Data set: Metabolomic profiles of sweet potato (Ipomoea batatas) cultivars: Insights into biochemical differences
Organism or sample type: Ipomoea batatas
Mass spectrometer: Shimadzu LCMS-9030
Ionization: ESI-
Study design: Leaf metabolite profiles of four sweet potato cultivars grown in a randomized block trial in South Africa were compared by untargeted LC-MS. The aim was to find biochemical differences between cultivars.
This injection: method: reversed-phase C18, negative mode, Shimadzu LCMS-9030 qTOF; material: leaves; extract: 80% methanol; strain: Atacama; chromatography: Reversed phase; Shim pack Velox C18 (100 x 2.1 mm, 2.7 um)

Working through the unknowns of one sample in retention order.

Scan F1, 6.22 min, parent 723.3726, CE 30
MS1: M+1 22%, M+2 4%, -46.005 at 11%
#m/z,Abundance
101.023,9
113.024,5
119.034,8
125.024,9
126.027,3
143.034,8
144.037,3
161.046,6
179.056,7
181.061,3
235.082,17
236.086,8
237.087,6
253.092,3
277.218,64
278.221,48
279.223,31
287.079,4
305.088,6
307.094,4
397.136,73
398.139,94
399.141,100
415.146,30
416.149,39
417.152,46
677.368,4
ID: Ion formula probably C45H48N5O4-. The selected precursor is its M+1 isotope peak.

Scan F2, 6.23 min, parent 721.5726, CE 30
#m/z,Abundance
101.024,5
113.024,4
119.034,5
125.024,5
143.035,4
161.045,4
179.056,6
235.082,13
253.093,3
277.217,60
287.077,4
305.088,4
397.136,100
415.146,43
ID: Reads as multiply charged ion. This ion alone may not settle the call. The spectrum may be mixed.

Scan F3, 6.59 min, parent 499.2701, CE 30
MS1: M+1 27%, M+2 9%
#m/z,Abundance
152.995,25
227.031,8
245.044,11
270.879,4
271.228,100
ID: Tentatively CCCCCCCCCCCCCCCC(=O)OCC(COP(=O)(O)OCC(O)CO)OO or a related isomer (C22H45O10P, [M-H]-).
Peak assignments: m/z 152.995 C3H6O5P-; m/z 245.044 C6H14O8P-; m/z 271.228 C16H31O3-

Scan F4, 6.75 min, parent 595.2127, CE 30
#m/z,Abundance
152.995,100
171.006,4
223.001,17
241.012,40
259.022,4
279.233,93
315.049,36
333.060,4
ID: Candidate ion formulas, none certain: C20H40N2O16P- 0.09. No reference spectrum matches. The spectrum may be mixed.

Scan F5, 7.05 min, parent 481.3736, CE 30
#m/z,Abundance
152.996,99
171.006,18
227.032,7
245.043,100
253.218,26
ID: Reads as multiply charged ion. This ion alone may not settle the call. The spectrum may be mixed.

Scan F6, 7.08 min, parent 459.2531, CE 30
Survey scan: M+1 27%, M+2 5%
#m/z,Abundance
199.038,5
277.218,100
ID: Ion formula probably C23H40O7P-.
Peak assignments: m/z 199.038 C5H12O6P-; m/z 277.218 C18H29O2-
Possible structures for C23H41O7P [M-H]- (probability): CCC=CCC=CCC=CCCCCCCCC(=O)OCC(O)COP(=O)(O)OCC (47%); CCCCCC=CCC=CCC=CCCCCC(=O)OCC(O)COP(=O)(O)OCC (6%); other (47%)

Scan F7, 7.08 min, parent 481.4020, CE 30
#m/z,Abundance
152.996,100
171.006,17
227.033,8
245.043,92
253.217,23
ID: Reads as multiply charged ion. This ion alone may not settle the call. The spectrum may be mixed.

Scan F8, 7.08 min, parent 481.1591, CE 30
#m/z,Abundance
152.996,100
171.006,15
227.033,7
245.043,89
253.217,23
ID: Candidate ion formulas, none certain: C18H30N2O11P- 0.12. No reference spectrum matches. The spectrum may be mixed.

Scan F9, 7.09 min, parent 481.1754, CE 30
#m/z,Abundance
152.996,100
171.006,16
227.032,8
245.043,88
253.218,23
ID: Candidate ion formulas, none certain: C20H35O9P2- 0.52; C22H30N2O8P- 0.22. If right, neutral C20H36O9P2, [M-H]-. Under C20H35O9P2-: main product ions: 253.218 C16H29O2-, 171.006 C3H8O6P-, 152.996 C3H6O5P-. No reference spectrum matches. The spectrum may be mixed.

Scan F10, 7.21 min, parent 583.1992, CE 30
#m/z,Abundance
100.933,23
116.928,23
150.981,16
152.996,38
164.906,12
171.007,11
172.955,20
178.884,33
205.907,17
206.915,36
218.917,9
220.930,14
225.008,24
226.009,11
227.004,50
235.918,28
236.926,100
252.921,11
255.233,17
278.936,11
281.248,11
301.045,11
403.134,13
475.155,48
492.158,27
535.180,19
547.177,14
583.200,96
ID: No formula scored well. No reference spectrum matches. The spectrum may be mixed.

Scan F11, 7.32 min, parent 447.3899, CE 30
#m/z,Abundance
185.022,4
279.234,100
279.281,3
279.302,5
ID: Reads as multiply charged ion. This ion alone may not settle the call. The spectrum may be mixed.

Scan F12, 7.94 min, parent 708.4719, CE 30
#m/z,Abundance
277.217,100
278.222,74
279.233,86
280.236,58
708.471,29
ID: C40H68O8P-; most likely C40H69O8P as [M-H]-. No structure assigned. Likely class: Glycerophospholipids. The selected precursor is its M+1 isotope peak.

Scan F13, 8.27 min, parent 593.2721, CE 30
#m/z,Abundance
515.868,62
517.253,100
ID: Tentatively the lipid LPI 16:0 (C25H49O12P, [M+Na-2H]-). This ion alone may not settle the call.
Peak assignments: m/z 517.253 C23H43NaO9P- (loss of C2H4O3)

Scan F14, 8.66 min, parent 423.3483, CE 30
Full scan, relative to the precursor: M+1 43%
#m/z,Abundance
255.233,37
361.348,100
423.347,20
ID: The ion is C26H47O4-. A better scan would help confirm this.
Peak assignments: m/z 255.233 C16H31O2-; m/z 361.348 C25H45O- (loss of CH2O3); m/z 423.347 precursor

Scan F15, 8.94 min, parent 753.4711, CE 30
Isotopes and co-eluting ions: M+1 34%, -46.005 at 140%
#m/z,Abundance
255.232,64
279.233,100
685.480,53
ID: Ion formula probably C39H71NaO10P-. This ion alone may not settle the call.
Peak assignments: m/z 255.232 C16H31O2-; m/z 279.233 C18H31O2-

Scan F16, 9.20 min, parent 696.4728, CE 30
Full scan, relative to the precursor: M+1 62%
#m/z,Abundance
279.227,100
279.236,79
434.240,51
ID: Ion formula probably C39H68O8P-. The selected precursor is its M+1 isotope peak.

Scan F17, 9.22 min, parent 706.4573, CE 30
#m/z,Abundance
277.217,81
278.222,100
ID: Ion formula probably C40H66O8P-. The selected precursor is its M+1 isotope peak.

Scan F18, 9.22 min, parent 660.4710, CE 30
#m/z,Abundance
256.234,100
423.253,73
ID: The ion is C36H68O8P-. The selected precursor is its M+1 isotope peak.

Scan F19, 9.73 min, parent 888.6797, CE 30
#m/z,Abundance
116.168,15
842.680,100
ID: Ion formula probably C49H94NO12-. A better scan would help confirm this.
